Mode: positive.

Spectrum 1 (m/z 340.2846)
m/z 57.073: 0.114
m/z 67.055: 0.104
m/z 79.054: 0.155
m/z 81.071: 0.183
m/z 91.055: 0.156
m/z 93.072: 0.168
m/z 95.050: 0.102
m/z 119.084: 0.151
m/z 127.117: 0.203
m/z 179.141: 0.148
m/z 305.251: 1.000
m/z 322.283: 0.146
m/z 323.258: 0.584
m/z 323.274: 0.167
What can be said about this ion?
Ion formula C20H38NO3+; adduct and structure open. This scan alone may not settle the call. Retention 6.4 min.

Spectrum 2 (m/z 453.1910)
m/z 149.061: 0.155 C9H9O2+
m/z 163.046: 0.053
m/z 203.105: 0.122
m/z 221.078: 0.059
m/z 231.055: 0.053
m/z 235.093: 0.106
m/z 243.067: 0.115 C14H11O4+
m/z 347.093: 0.082
m/z 349.107: 0.187 C21H17O5+
m/z 361.107: 0.075
m/z 367.116: 0.072 C21H19O6+ (C5H10O lost)
m/z 379.115: 1.000 C22H19O6+ (C4H10O lost)
m/z 435.163: 0.058
m/z 435.192: 0.106
Annotation?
Ion formula probably C26H29O7+. This scan alone may not settle the call. Retention 6.6 min.

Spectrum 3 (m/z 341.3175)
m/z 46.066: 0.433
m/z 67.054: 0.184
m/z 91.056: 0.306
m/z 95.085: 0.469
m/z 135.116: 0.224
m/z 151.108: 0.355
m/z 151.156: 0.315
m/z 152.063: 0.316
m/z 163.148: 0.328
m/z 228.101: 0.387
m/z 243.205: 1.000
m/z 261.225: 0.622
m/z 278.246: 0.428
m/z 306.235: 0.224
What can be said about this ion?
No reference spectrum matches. No formula scored well. Low-mass fragments fit 95.085 C7H11+, 67.054 C5H7+, 46.066 C2H8N+. Retention 6.4 min.

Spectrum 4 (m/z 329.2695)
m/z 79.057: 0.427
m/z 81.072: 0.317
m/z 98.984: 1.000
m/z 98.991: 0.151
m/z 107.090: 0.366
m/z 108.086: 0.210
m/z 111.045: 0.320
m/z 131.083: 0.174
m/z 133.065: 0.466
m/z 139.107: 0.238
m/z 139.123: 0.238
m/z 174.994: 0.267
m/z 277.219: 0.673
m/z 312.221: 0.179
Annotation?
Ion formula probably C19H37O4+. The call may need more than this one scan. Much of the strong signal is not assigned to this ion. Retention 6.5 min.

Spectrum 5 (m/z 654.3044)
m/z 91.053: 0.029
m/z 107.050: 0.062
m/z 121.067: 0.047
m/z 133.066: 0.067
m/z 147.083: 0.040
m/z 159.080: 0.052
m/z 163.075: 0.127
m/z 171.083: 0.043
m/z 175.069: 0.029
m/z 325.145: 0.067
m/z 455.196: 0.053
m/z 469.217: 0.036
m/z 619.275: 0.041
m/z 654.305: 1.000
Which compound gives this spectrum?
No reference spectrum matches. No formula scored well. Low-mass fragments fit 107.050 C7H7O+. Retention 6.7 min.

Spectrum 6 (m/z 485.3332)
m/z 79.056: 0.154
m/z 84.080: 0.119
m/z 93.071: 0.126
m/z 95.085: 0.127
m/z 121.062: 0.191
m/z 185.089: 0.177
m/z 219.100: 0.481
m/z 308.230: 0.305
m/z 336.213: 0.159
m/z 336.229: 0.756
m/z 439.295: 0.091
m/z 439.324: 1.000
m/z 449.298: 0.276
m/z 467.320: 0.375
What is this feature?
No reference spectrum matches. No formula scored well. Low-mass fragments fit 93.071 C7H9+, 84.080 C5H10N+. Retention 6.4 min.

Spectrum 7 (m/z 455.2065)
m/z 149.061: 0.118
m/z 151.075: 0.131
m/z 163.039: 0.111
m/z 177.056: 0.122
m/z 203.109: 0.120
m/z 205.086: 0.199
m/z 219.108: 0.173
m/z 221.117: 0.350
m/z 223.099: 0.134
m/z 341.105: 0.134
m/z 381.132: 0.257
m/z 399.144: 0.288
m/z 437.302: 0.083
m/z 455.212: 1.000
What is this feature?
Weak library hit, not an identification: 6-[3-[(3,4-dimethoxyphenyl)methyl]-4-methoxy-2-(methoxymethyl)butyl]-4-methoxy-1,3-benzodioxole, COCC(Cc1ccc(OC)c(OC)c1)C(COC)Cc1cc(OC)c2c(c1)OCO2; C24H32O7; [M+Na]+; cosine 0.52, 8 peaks. No formula scored well. Losses from the precursor: C4H8 to 399.144. Retention 6.5 min.

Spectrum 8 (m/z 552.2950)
m/z 105.070: 0.217 C8H9+
m/z 107.049: 0.451 C7H7O+
m/z 121.065: 0.193 C8H9O+
m/z 133.064: 0.745 C9H9O+
m/z 145.063: 0.419
m/z 147.079: 0.278 C10H11O+
m/z 163.075: 1.000 C10H11O2+
m/z 171.079: 0.203
m/z 181.087: 0.237 C10H13O3+
m/z 189.091: 0.201 C12H13O2+
m/z 267.098: 0.166
m/z 325.139: 0.231
m/z 517.262: 0.192 C32H37O6+ (H2O + NH3 lost)
m/z 552.292: 0.829 precursor
What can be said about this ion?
Ion formula probably C32H42NO7+. Retention 6.5 min.

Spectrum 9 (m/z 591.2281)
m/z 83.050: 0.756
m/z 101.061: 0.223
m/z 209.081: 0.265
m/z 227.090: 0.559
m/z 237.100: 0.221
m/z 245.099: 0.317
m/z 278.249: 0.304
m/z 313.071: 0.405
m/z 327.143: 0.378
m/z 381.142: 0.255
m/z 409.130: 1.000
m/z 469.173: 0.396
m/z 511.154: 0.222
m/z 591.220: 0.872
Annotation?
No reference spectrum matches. No formula scored well. Low-mass fragments fit 101.061 C5H9O2+, 83.050 C5H7O+. Retention 6.5 min.

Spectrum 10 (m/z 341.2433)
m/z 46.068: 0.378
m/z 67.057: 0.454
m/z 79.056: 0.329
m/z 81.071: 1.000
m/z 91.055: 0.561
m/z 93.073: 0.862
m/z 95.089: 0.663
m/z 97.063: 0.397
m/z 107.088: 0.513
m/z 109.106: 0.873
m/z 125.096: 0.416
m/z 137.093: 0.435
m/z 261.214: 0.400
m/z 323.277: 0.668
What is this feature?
Ion formula probably C18H33N2O4+. Retention 6.6 min.

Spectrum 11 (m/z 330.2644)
m/z 81.071: 0.222
m/z 91.054: 0.369 C7H7+
m/z 105.070: 0.840 C8H9+
m/z 107.048: 0.733 C7H7O+
m/z 121.063: 0.276
m/z 131.049: 0.181 C9H7O+
m/z 133.064: 1.000 C9H9O+
m/z 145.065: 0.234 C10H9O+
m/z 163.074: 0.661 C10H11O2+
m/z 189.090: 0.218
m/z 207.085: 0.237
m/z 237.095: 0.163
m/z 277.218: 0.157 C18H29O2+ (2 H2O + NH3 lost)
m/z 315.095: 0.281
Best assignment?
Ion formula probably C18H36NO4+. Retention 6.4 min.

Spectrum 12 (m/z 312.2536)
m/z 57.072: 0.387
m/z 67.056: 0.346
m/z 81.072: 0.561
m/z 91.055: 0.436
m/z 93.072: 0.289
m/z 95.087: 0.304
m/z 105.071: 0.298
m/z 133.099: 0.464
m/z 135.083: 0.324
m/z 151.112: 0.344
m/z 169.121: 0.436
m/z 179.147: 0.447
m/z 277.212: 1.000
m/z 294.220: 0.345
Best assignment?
Ion formula probably C18H34NO3+. Much of the strong signal is not assigned to this ion. Retention 6.6 min.

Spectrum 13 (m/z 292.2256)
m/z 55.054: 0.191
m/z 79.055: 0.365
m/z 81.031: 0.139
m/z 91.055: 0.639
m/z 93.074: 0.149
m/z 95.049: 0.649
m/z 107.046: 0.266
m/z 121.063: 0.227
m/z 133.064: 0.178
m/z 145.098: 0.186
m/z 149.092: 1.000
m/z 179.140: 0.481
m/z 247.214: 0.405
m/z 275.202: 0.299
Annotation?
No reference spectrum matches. No formula scored well. Low-mass fragments fit 91.055 C7H7+, 79.055 C6H7+, 55.054 C4H7+. Retention 6.6 min.

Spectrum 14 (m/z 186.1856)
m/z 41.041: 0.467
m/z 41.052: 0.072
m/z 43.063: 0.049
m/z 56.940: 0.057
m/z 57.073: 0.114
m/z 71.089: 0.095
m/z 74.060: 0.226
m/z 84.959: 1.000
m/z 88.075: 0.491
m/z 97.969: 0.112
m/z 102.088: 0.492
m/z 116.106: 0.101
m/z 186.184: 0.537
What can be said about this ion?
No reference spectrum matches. No formula scored well. Low-mass fragments fit 88.075 C4H10NO+, 74.060 C3H8NO+. Retention 6.6 min.

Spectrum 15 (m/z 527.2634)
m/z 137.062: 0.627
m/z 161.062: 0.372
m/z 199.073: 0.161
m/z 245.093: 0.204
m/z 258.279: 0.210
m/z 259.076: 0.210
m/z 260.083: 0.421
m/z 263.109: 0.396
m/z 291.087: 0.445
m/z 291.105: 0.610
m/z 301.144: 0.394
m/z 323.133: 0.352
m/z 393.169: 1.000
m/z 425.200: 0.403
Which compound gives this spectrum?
Ion formula probably C30H39O8+. This scan alone may not settle the call. Retention 6.7 min.

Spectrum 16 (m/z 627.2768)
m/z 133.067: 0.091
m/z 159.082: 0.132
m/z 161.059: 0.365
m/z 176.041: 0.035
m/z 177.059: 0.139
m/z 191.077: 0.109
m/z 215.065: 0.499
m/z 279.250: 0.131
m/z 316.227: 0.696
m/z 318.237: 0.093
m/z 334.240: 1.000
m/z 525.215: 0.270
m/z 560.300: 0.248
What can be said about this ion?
Ion formula C32H44NaO11+; adduct and structure open. This scan alone may not settle the call. Retention 6.6 min.

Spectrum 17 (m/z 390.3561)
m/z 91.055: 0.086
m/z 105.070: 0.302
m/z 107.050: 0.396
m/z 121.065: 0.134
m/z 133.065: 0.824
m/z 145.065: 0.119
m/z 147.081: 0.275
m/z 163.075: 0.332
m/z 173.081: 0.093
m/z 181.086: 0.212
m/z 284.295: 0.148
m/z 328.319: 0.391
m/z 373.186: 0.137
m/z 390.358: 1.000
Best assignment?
Ion formula probably C22H48NO4+. Retention 6.5 min.

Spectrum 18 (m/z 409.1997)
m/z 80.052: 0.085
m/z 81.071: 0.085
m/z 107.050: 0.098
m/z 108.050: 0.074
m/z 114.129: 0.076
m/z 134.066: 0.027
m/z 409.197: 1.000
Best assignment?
Ion formula C23H30NaO5+; adduct and structure open. Another ion of the same compound would help confirm this. Retention 6.4 min.

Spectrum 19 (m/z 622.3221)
m/z 57.071: 0.031
m/z 85.066: 0.070 C5H9O+
m/z 149.059: 0.048 C9H9O2+
m/z 161.060: 0.069 C10H9O2+
m/z 177.053: 0.061
m/z 181.085: 0.085 C10H13O3+
m/z 191.071: 0.266 C11H11O3+
m/z 193.083: 0.039
m/z 209.080: 1.000 C11H13O4+
m/z 293.139: 0.720 C16H21O5+
m/z 295.227: 0.045 C18H31O3+
m/z 383.126: 0.034
m/z 453.189: 0.143
m/z 622.316: 0.054 precursor
Best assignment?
[M+NH4]+ of C32H44O11; a weak lead is COc1cc(C(O)C(COC(=O)CC(C)C)Oc2c(OC)cc(C=CCOC(=O)CC(C)C)cc2OC)cc(OC)c1O or something close to it. Retention 6.6 min.
Ranked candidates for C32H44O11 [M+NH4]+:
  COc1cc(C(O)C(COC(=O)CC(C)C)Oc2c(OC)cc(C=CCOC(=O)CC(C)C)cc2OC)cc(OC)c1O, p=0.34
  COc1cc(C(OC(=O)CC(C)C)C(C)Oc2c(OC)cc(C(O)C(C)OC(=O)CC(C)C)cc2OC)cc2c1OCO2 (in silico), p=0.03
  not listed, p=0.63

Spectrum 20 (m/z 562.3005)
m/z 131.049: 1.000 C9H7O+
m/z 133.065: 0.162 C9H9O+
m/z 147.044: 0.137 C9H7O2+
m/z 161.059: 0.668 C10H9O2+
m/z 163.074: 0.563 C10H11O2+
m/z 179.071: 0.934 C10H11O3+
m/z 291.100: 0.646 C19H15O3+
m/z 323.130: 0.479
m/z 393.171: 0.729
m/z 425.194: 0.326
m/z 432.261: 0.137 C21H38NO8+
m/z 443.212: 0.176
m/z 545.260: 0.158
m/z 545.357: 0.265
Best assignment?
[M+NH4]+ of C30H40O9; a weak lead is COc1cc(C(O)C(COC(=O)CC(C)C)Oc2ccc(C=CCOC(=O)CC(C)C)cc2OC)ccc1O or something close to it. Retention 6.7 min.
Ranked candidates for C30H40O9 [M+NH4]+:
  COc1cc(C(O)C(COC(=O)CC(C)C)Oc2ccc(C=CCOC(=O)CC(C)C)cc2OC)ccc1O, p=0.41
  not listed, p=0.59

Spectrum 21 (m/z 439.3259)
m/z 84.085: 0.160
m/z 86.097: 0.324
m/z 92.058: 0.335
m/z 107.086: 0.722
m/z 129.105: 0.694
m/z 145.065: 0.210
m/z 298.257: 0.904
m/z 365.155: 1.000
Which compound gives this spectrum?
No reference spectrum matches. No formula scored well. Low-mass fragments fit 107.086 C8H11+, 86.097 C5H12N+. Retention 6.6 min.

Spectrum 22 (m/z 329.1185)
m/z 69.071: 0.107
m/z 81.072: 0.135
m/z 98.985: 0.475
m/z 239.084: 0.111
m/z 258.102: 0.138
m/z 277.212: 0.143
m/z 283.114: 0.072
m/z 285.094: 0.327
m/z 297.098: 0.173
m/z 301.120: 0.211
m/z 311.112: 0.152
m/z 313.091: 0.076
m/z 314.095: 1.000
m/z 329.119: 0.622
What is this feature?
Ion formula probably C22H17O3+. This scan alone may not settle the call. Retention 6.4 min.

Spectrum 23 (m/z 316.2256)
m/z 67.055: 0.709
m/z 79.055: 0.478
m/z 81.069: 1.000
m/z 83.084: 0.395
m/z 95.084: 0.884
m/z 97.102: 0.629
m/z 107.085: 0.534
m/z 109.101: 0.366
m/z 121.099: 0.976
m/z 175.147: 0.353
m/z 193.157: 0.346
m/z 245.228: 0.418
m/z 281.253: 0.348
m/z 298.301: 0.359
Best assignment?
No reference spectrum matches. No formula scored well. Low-mass fragments fit 109.101 C8H13+, 107.085 C8H11+, 97.102 C7H13+, 79.055 C6H7+, 67.055 C5H7+. Retention 6.4 min.

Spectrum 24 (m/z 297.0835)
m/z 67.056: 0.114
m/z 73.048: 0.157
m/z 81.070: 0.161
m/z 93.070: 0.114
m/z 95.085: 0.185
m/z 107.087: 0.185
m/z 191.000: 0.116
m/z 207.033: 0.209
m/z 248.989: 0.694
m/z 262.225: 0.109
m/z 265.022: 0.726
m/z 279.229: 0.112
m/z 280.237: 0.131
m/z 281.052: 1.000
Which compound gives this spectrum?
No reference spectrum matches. No formula scored well. Low-mass fragments fit 93.070 C7H9+, 81.070 C6H9+, 67.056 C5H7+. Retention 6.6 min.

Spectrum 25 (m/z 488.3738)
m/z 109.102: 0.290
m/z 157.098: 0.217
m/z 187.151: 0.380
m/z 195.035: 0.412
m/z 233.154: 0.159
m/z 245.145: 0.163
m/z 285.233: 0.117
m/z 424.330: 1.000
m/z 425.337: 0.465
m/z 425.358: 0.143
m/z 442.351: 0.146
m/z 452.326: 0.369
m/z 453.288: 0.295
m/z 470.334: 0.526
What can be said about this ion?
Ion formula probably C30H50NO4+. Retention 6.6 min.

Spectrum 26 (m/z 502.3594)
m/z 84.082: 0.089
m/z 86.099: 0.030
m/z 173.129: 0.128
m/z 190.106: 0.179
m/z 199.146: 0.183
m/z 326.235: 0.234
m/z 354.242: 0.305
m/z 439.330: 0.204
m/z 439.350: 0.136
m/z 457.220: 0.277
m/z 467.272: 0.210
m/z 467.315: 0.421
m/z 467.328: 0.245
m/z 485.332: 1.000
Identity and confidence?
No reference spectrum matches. Formula candidates: C27H49N3NaO4+, score 0.28. Losses from the precursor: NH3 to 485.332. Retention 6.4 min.

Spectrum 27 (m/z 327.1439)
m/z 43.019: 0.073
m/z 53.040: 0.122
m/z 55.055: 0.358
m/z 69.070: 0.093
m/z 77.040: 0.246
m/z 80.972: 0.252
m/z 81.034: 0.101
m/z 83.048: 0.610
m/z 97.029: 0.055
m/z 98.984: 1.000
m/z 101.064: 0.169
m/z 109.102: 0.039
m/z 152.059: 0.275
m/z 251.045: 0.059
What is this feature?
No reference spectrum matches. No formula scored well. Low-mass fragments fit 97.029 C5H5O2+, 81.034 C5H5O+, 77.040 C6H5+, 69.070 C5H9+, 55.055 C4H7+, 53.040 C4H5+, 43.019 C2H3O+. Retention 6.5 min.

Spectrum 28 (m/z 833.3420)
m/z 83.050: 0.394 C5H7O+
m/z 101.062: 0.088
m/z 209.081: 0.291 C11H13O4+
m/z 227.091: 0.574 C11H15O5+
m/z 235.063: 0.078
m/z 245.103: 1.000 C11H17O6+
m/z 263.114: 0.078 C11H19O7+
m/z 327.144: 0.423 C16H23O7+
m/z 353.130: 0.093 C28H17+
m/z 435.168: 0.096
m/z 453.182: 0.071
m/z 471.173: 0.090 C18H31O14+
m/z 471.191: 0.203
m/z 489.198: 0.657 C22H33O12+
What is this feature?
Ion formula probably C38H57O20+. Retention 6.5 min.

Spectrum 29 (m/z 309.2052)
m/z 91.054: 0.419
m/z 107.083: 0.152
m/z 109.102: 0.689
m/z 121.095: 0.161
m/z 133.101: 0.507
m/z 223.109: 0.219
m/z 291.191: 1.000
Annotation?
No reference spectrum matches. No formula scored well. Low-mass fragments fit 133.101 C10H13+, 109.102 C8H13+, 91.054 C7H7+. Retention 6.4 min.

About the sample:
Acquired on: TripleTOF 5600
Run type: pooled QC
Method: positive mode, TripleTOF 5600
Project: Nitrogen deposition soil samples
